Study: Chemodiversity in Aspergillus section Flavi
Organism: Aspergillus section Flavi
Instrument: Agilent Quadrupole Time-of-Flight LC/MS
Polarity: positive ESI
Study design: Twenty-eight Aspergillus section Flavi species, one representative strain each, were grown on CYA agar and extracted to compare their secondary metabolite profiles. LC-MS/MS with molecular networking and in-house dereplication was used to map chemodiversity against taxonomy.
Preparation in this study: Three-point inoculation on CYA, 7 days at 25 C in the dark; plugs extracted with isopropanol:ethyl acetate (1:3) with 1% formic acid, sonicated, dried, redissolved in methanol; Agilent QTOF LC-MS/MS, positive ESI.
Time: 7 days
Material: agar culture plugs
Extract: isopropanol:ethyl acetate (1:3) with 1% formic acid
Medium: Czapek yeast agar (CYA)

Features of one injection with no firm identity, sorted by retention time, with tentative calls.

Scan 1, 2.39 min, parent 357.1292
46.0282(6) [CH4NO+]
70.0285(47) [C3H4NO+]
74.0233(6) [C2H4NO2+]
88.0394(1)
137.0565(1)
140.9646(1)
151.9834(2)
165.0527(4)
179.0704(100) [C10H11O3+]
180.0710(2)
183.0648(4)
193.0491(4) [C10H9O4+]
195.0874(5)
196.0969(65) [C10H14NO3+]
196.8891(1)
206.0811(21) [C11H12NO3+]
207.0657(13) [C11H11O4+]
220.0966(1)
224.0926(12) [C14H12N2O+•]
225.0756(19) [C11H13O5+]
242.1023(50) [C11H16NO5+]
242.2246(1)
252.0861(4) [C12H14NO5+]
266.1019(8) [C13H16NO5+ loss of C2H5NO3]
268.0837(2)
275.0983(3)
277.0701(4)
294.1016(2)
311.1237(26) [C14H19N2O6+ loss of CH2O2]
321.1096(10)
322.0908(2)
339.1187(2)
357.1297(10) [C15H21N2O8+ (precursor)]
Assignment: Ion formula probably C15H21N2O8+. Estimated probability 0.83.

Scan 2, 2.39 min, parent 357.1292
43.0177(3)
44.0491(5) [C2H6N+]
46.0279(10) [CH4NO+]
70.0284(42) [C3H4NO+]
70.0637(3)
71.0318(3)
74.0242(25) [C2H4NO2+]
77.0388(4)
79.0532(3)
91.0543(18) [C7H7+]
95.0507(6)
99.0071(3)
104.0482(5) [C7H6N+]
107.0495(6) [C7H7O+]
119.0498(7) [C8H7O+]
123.0426(11)
132.0445(27) [C8H6NO+]
134.0593(3)
135.0634(3)
136.0751(10) [C8H10NO+]
137.0587(6) [C8H9O2+]
140.0438(5)
152.0476(3)
155.0701(4)
163.0393(6) [C9H7O3+]
164.0710(11) [C9H10NO2+]
165.0544(3)
166.0492(3)
167.0697(6) [C9H11O3+]
173.0465(4)
179.0708(100) [C10H11O3+]
181.0723(5)
183.0659(14) [C9H11O4+]
195.0903(8) [C13H11N2+]
196.0962(10) [C10H14NO3+]
206.0806(23) [C11H12NO3+]
Assignment: Ion formula probably C15H21N2O8+. A better scan would help confirm this. Estimated probability 0.82.

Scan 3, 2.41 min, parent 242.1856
56.0486(15) [C3H6N+]
60.9859(27)
68.9631(9)
71.0485(5) [C4H7O+]
72.0806(17) [C4H10N+]
79.0536(4) [C6H7+]
82.0658(27) [C5H8N+]
82.1058(3)
84.0806(94) [C5H10N+]
84.1162(1)
85.0388(49) [C3H5N2O+]
86.0966(100) [C5H12N+]
86.9535(12)
91.0527(30)
91.0800(1)
94.0664(12)
94.0991(1)
95.0488(11) [C6H7O+]
98.0475(12)
112.0742(9)
113.0350(42) [C4H5N2O2+]
113.0825(2)
113.1080(47) [C6H13N2+]
114.0424(22)
121.0507(14)
123.0645(1)
135.0425(20)
141.1004(6)
149.0220(21)
154.0636(9)
Assignment: Ion formula probably C12H24N3O2+. A better scan would help confirm this. Estimated probability 0.85.

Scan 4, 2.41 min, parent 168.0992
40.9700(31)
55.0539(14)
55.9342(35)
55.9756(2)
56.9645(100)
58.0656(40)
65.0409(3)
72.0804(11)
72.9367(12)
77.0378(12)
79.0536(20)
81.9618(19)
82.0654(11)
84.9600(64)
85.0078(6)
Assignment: The ion is C7H15NNaO2+. This ion alone may not settle the call. Some main peaks are unassigned, so the spectrum may be mixed.

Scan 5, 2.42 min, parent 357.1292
70.0281(8) [C3H4NO+]
179.0700(4) [C10H11O3+]
180.0755(1)
195.0860(1)
196.0975(11) [C10H14NO3+]
197.0985(1)
206.0811(1)
224.0898(3) [C11H14NO4+]
225.0759(6) [C11H13O5+]
242.1026(31) [C11H16NO5+]
243.1064(1)
252.0924(1)
266.1004(1)
268.0812(1)
293.1124(3) [C14H17N2O5+ loss of CH2O2 + H2O]
311.1238(28) [C14H19N2O6+ loss of CH2O2]
321.1075(6) [C15H17N2O6+ loss of 2 H2O]
339.1190(6) [C15H19N2O7+ loss of H2O]
357.1299(100) [C15H21N2O8+ (precursor)]
Assignment: Ion C15H21N2O8+, likely [M+H]+ of C15H20N2O8; structure open. Class: Carboxylic acids and derivatives. Estimated probability 0.90.

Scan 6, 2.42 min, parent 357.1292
46.0274(2)
65.0387(2)
69.9994(2)
70.0285(71) [C3H4NO+]
74.0237(3)
88.0386(3)
118.0403(2)
118.0639(2)
176.0683(1)
179.0696(100) [C10H11O3+]
179.1215(2)
182.0935(2)
183.0654(8) [C9H11O4+]
192.0373(2)
195.0902(8) [C13H11N2+]
196.0965(83) [C10H14NO3+]
196.1480(2)
206.0814(31) [C11H12NO3+]
207.0658(4)
224.0923(12) [C11H14NO4+]
225.0760(34) [C11H13O5+]
226.0384(2)
238.1083(1)
242.1024(56) [C11H16NO5+]
248.0910(2)
250.1063(2)
256.9425(2)
266.1002(2)
268.0822(2)
275.1034(2)
293.1140(6) [C14H17N2O5+ loss of CH2O2 + H2O]
311.1230(29) [C14H19N2O6+ loss of CH2O2]
321.1080(7) [C15H17N2O6+ loss of 2 H2O]
322.0926(2)
339.1251(2)
357.1302(7) [C15H21N2O8+ (precursor)]
Assignment: Ion formula probably C15H21N2O8+. Estimated probability 0.83.

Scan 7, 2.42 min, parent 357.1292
43.0170(5) [C2H3O+]
46.0280(6) [CH4NO+]
70.0282(27) [C3H4NO+]
74.0236(28) [C2H4NO2+]
77.0381(7) [C6H5+]
91.0543(10) [C7H7+]
95.0486(4)
104.0485(2)
108.0558(4)
109.0646(4)
118.0648(4) [C8H8N+]
119.0482(3)
121.0644(4) [C8H9O+]
123.0434(9) [C7H7O2+]
132.0437(17) [C8H6NO+]
134.0387(2)
135.0400(3)
136.0753(18) [C8H10NO+]
137.0598(3)
140.0472(3)
151.0742(4)
153.0546(5) [C8H9O3+]
155.0710(6)
164.0459(6)
164.0712(17) [C9H10NO2+]
165.0763(3)
167.0704(10) [C9H11O3+]
173.0466(2)
179.0702(100) [C10H11O3+]
181.0870(2)
183.0656(7) [C9H11O4+]
191.0572(4)
195.0900(3)
196.0964(22) [C10H14NO3+]
206.0813(14) [C11H12NO3+]
207.0647(7) [C11H11O4+]
Assignment: Ion formula probably C15H21N2O8+. A better scan would help confirm this. Estimated probability 0.82.

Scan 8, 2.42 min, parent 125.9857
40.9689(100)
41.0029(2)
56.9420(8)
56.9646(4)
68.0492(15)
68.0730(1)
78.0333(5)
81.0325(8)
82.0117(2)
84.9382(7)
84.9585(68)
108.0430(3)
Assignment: Reads as inorganic or metal-containing ion. A better scan would help confirm this. Estimated probability 0.78.

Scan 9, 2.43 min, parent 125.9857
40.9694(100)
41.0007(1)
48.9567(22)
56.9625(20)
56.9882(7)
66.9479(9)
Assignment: Reads as inorganic or metal-containing ion. Estimated probability 0.80.

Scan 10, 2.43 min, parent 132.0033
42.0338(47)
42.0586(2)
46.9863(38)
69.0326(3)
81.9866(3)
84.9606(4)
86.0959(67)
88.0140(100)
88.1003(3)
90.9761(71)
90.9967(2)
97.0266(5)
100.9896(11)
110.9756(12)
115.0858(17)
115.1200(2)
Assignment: Likely salt cluster ion: C3H4NO2Na2+. A better scan would help confirm this. Estimated probability 0.95.

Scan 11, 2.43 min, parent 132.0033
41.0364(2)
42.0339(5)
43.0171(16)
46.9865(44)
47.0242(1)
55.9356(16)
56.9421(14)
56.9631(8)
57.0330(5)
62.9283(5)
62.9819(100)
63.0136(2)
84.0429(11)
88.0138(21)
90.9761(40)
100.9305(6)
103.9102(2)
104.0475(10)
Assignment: Reads as inorganic or metal-containing ion. Estimated probability 0.80.

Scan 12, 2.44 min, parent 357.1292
70.0284(9) [C3H4NO+]
88.0400(1) [C3H6NO2+]
179.0701(7) [C10H11O3+]
183.0940(1)
196.0974(3) [C10H14NO3+]
206.0807(2) [C11H12NO3+]
207.0645(2) [C11H11O4+]
224.0912(3) [C11H14NO4+]
225.0764(4) [C11H13O5+]
242.1030(22) [C11H16NO5+]
243.1045(1)
266.1021(3) [C13H16NO5+ loss of C2H5NO3]
268.0820(1)
293.1118(5) [C14H17N2O5+ loss of CH2O2 + H2O]
298.1196(1)
311.1241(28) [C14H19N2O6+ loss of CH2O2]
321.1075(9) [C15H17N2O6+ loss of 2 H2O]
322.0920(1) [C15H16NO7+ loss of H2O + NH3]
339.1172(3) [C15H19N2O7+ loss of H2O]
340.1001(1) [C15H18NO8+ loss of NH3]
357.1293(100) [C15H21N2O8+ (precursor)]
Assignment: Ion C15H21N2O8+, likely [M+H]+ of C15H20N2O8; structure open. Class: Carboxylic acids and derivatives. Estimated probability 0.89.

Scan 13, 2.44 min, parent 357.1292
46.0283(3)
70.0284(62) [C3H4NO+]
70.0712(1)
74.0239(4) [C2H4NO2+]
87.0554(2)
88.0403(3)
104.0478(2)
116.0345(1)
132.1012(3)
136.0731(2)
179.0701(100) [C10H11O3+]
179.1191(2)
183.0658(5) [C9H11O4+]
193.0490(3)
195.0881(15) [C10H13NO3+•]
196.0961(60) [C10H14NO3+]
206.0811(40) [C11H12NO3+]
206.1225(1)
207.0648(17) [C11H11O4+]
215.0782(2)
220.0963(1)
222.0760(1)
224.0903(8) [C11H14NO4+]
225.0757(43) [C11H13O5+]
238.1035(2)
242.1025(53) [C11H16NO5+]
247.1073(4)
248.0909(3)
266.1013(4)
275.1007(1)
293.1157(3)
294.0992(4)
311.1235(28) [C14H19N2O6+ loss of CH2O2]
321.1059(4)
357.1286(5) [C15H21N2O8+ (precursor)]
Assignment: Ion formula probably C15H21N2O8+. Estimated probability 0.83.

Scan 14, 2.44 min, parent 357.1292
43.0168(3)
70.0280(36) [C3H4NO+]
74.0234(40) [C2H4NO2+]
77.0383(5) [C6H5+]
91.0544(11) [C7H7+]
93.0700(5) [C7H9+]
95.0488(7) [C6H7O+]
104.0500(5) [C7H6N+]
109.0652(6) [C7H9O+]
117.0568(3)
118.0660(4)
119.0497(3)
121.0649(3)
123.0441(25) [C7H7O2+]
132.0443(21) [C8H6NO+]
136.0766(12)
137.0582(4)
140.0476(3)
144.0446(3)
153.0541(5) [C8H9O3+]
155.0698(3)
164.0706(12) [C9H10NO2+]
165.0535(3)
166.0622(4)
167.0706(3)
173.0461(5)
179.0699(100) [C10H11O3+]
181.0759(5)
183.0662(10) [C12H9NO+•]
187.0606(3)
195.0862(5) [C7H15O6+]
196.0970(15) [C10H14NO3+]
206.0810(13) [C11H12NO3+]
207.0442(3)
207.0653(5) [C11H11O4+]
268.9106(3)
Assignment: Ion formula probably C15H21N2O8+. A better scan would help confirm this. Estimated probability 0.82.

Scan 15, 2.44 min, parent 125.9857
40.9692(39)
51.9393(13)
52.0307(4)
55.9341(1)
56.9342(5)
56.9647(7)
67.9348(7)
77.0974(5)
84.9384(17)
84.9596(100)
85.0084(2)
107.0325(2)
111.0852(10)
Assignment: Reads as inorganic or metal-containing ion. Estimated probability 0.80.

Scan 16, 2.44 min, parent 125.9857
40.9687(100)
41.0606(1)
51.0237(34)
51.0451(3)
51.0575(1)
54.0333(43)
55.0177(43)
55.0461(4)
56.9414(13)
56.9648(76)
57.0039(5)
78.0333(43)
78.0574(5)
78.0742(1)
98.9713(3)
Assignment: Reads as inorganic or metal-containing ion. A better scan would help confirm this. Estimated probability 0.76.
